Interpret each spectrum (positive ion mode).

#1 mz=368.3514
366.406 ... 11% / 366.375 ... 10% / 352.364 ... 8% / 326.342 ... 29% <C21H44NO+> / 324.331 ... 7% / 308.334 ... 9% / 284.290 ... 4% / 283.318 ... 25% / 282.315 ... 100% <C19H40N+> / 268.264 ... 6% <C17H34NO+> / 267.272 ... 20% / 181.105 ... 4% / 112.114 ... 4% / 105.075 ... 7% / 101.061 ... 5% / 98.096 ... 5% <C6H12N+>
Annotation?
Best ion formula, uncertain: C23H46NO2+. A better scan would help confirm this. It comes off at 545 s.

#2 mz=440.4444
437.484 ... 5% / 370.365 ... 8% / 354.372 ... 35% <C23H48NO+> / 353.358 ... 15% / 352.357 ... 100% <C23H46NO+> / 340.364 ... 6% / 339.761 ... 6% / 338.343 ... 12% <C22H44NO+> / 337.367 ... 10% / 336.362 ... 29% <C23H46N+> / 312.323 ... 8% / 299.311 ... 5% / 296.336 ... 8% / 282.316 ... 16% <C19H40N+> / 280.303 ... 8% / 268.296 ... 8% / 256.256 ... 10% / 255.239 ... 5% / 240.268 ... 8% <C16H34N+> / 227.265 ... 9% / 214.216 ... 7% <C13H28NO+> / 212.235 ... 7% / 198.223 ... 20% / 188.190 ... 6% / 166.160 ... 6% <C11H20N+> / 142.159 ... 12% <C9H20N+> / 121.064 ... 6% / 116.073 ... 6%
What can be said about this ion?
Best ion formula, uncertain: C28H58NO2+. It comes off at 607 s.

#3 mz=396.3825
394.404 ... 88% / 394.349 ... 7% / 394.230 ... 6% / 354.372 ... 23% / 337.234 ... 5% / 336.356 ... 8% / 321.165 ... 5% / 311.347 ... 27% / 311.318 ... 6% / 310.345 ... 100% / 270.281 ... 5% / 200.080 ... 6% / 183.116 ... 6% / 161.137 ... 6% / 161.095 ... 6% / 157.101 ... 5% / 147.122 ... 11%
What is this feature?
Composition C25H50NO2+; not identified further. It comes off at 582 s.

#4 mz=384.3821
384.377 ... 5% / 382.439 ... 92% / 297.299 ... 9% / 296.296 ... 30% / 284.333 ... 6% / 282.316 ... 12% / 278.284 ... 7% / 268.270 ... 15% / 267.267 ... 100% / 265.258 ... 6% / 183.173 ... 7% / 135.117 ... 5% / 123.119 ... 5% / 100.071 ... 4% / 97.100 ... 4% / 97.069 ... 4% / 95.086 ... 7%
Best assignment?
Best ion formula, uncertain: C24H50NO2+. A better scan would help confirm this. It comes off at 557 s.

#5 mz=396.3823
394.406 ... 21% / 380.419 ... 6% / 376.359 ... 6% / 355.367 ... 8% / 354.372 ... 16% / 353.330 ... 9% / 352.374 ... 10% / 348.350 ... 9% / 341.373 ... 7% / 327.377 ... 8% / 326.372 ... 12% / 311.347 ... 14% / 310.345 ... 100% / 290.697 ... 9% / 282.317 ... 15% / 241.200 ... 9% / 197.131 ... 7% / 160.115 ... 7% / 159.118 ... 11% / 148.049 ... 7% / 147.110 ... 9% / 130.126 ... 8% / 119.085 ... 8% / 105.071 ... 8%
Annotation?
Composition C25H50NO2+; not identified further. A better scan would help confirm this. It comes off at 579 s.

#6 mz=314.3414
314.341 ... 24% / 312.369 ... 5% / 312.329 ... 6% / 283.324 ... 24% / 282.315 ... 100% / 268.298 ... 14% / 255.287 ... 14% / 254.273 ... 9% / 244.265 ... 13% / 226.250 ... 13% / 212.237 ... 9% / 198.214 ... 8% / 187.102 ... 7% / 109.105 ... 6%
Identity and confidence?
Mass differences fit CH4O to 282.315. Candidate ion formulas, none certain: C20H44NO+ (score 0.67, explains 45%). Top candidate: [M+H]+ of C20H43NO. If C20H44NO+: main product ions: 282.315 C19H40N+, 244.265 C15H34NO+, 212.237 C14H30N+. It comes off at 583 s.

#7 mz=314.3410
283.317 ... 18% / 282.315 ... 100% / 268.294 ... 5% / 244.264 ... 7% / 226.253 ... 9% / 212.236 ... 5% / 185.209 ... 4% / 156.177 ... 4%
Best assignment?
Mass differences fit CH4O to 282.315. Candidate ion formulas, none certain: C20H44NO+ (score 0.46, explains 34%). It comes off at 584 s.

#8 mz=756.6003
738.599 ... 12% / 587.440 ... 6% / 576.538 ... 10% <C37H70NO3+> / 559.526 ... 18% <C41H67+> / 558.526 ... 34% <C37H68NO2+> / 396.355 ... 6% / 378.339 ... 7% <C24H44NO2+> / 367.336 ... 7% <C27H43+> / 366.342 ... 8% / 354.400 ... 5% / 342.296 ... 6% / 301.293 ... 6% / 300.289 ... 14% / 295.285 ... 6% / 294.277 ... 19% / 282.273 ... 7% / 277.266 ... 18% / 276.268 ... 100% <C19H34N+> / 276.220 ... 7% / 259.237 ... 13% / 184.074 ... 8% / 161.135 ... 6% / 134.111 ... 6% / 125.083 ... 8% / 124.085 ... 6% / 114.094 ... 6% / 109.107 ... 6% / 107.087 ... 7%
Best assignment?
Probably HexCer 37:2;O3, C43H81NO9, as [M+H]+. A better scan would help confirm this. It comes off at 557 s.

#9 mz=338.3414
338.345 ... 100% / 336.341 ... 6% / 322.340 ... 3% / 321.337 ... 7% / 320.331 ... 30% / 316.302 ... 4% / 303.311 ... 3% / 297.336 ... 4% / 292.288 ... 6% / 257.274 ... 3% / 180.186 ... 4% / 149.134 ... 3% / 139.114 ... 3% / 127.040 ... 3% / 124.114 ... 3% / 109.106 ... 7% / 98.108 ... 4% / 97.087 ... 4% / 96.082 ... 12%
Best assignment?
Mass differences fit H2O to 320.331. Candidate ion formulas, none certain: C22H44NO+ (score 0.71, explains 22%). Top candidate: [M+H]+ of C22H43NO. If C22H44NO+: main product ions: 320.331 C22H42N+, 96.082 C6H10N+. It comes off at 545 s.

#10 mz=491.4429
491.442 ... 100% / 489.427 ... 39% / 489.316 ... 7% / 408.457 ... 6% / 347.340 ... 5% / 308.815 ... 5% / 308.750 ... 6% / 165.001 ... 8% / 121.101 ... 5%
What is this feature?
Best ion formula, uncertain: C30H60NaO3+. It comes off at 576 s.

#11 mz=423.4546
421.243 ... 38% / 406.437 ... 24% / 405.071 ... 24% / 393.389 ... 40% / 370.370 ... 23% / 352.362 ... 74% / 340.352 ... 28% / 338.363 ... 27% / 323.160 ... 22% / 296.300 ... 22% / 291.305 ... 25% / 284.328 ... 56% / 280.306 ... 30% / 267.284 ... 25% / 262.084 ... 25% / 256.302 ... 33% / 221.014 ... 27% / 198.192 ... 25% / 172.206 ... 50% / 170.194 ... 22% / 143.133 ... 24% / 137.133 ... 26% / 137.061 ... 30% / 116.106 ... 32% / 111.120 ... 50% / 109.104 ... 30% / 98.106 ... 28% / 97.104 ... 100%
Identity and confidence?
Small ions: 172.206 C11H26N+, 137.133 C10H17+, 137.061 C8H9O2+. It comes off at 590 s.

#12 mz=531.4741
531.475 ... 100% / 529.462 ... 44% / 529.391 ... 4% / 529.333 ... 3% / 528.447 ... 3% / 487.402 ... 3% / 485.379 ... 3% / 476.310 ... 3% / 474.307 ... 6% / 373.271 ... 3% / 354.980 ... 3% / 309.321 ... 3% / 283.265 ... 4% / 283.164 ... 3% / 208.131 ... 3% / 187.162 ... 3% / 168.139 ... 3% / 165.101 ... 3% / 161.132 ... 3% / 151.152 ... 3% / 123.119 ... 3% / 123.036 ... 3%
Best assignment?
Small ions: 168.139 C10H18NO+, 161.132 C12H17+. It comes off at 581 s.

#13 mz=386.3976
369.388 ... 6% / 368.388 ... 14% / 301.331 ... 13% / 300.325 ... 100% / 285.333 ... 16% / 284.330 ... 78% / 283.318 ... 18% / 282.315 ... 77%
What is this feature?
Best ion formula, uncertain: C24H52NO2+. This ion alone may not settle the call. It comes off at 563 s.

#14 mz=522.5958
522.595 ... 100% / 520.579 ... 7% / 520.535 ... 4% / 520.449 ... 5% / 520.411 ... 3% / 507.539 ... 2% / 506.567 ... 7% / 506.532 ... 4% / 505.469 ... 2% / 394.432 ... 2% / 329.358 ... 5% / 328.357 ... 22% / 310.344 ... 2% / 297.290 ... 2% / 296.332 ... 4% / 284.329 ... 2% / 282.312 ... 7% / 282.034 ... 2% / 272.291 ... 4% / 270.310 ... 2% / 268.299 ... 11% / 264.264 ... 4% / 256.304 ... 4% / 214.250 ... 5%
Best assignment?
Best ion formula, uncertain: C36H76N+. It comes off at 590 s.

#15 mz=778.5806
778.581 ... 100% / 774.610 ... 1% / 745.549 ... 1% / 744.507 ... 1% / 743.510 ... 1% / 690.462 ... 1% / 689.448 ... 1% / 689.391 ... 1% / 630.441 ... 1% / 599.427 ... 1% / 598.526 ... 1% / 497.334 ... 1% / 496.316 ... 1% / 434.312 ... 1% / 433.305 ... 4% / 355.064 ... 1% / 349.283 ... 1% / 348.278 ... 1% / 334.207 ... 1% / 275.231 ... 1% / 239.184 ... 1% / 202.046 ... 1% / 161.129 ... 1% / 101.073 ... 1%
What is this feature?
Best ion formula, uncertain: C43H81NNaO9+. A better scan would help confirm this. It comes off at 555 s.

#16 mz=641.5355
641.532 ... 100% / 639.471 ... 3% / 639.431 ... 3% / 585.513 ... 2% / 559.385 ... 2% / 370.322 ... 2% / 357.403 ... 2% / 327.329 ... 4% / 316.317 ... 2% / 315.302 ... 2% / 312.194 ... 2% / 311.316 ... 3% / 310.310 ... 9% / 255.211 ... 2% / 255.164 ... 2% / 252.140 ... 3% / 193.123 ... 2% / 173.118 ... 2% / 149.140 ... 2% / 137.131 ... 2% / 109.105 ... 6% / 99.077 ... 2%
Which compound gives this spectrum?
Small ions: 173.118 C9H17O3+, 149.140 C5H17N4O+. It comes off at 567 s.

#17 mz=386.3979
369.392 ... 7% / 368.388 ... 20% <C24H50NO+> / 301.329 ... 16% / 300.325 ... 88% <C19H42NO+> / 285.335 ... 18% / 284.331 ... 100% <C19H42N+> / 283.317 ... 15% / 282.315 ... 84% <C19H40N+>
What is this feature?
Ion C24H52NO2+, likely [M+H]+ of C24H51NO2; structure open. It comes off at 561 s.

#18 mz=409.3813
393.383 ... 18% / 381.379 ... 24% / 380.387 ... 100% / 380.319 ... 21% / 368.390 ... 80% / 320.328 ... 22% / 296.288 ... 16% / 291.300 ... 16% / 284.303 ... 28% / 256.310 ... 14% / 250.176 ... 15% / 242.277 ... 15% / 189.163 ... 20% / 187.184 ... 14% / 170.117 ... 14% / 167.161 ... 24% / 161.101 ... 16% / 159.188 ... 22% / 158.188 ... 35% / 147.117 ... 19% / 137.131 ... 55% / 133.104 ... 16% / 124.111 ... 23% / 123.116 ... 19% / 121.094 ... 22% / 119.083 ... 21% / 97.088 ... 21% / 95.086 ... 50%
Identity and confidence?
Composition C30H49+; not identified further. A better scan would help confirm this. Some main peaks are unassigned, so the spectrum may be mixed. It comes off at 567 s.

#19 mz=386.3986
369.391 ... 6% / 368.390 ... 18% <C24H50NO+> / 301.331 ... 14% / 300.326 ... 89% <C19H42NO+> / 285.334 ... 15% / 284.332 ... 100% <C19H42N+> / 283.318 ... 16% / 282.315 ... 80% <C19H40N+>
Identity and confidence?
Ion C24H52NO2+, likely [M+H]+ of C24H51NO2; structure open. It comes off at 560 s.

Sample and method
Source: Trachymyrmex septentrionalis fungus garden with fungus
Mass spectrometer: maXis
Study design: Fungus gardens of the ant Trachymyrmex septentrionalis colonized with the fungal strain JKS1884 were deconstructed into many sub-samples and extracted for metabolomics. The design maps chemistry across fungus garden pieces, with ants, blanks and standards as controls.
Extract: dichloromethane-methanol 2:1
Strain: JKS1884
Method: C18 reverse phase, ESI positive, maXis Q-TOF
Material: fungus garden
Title: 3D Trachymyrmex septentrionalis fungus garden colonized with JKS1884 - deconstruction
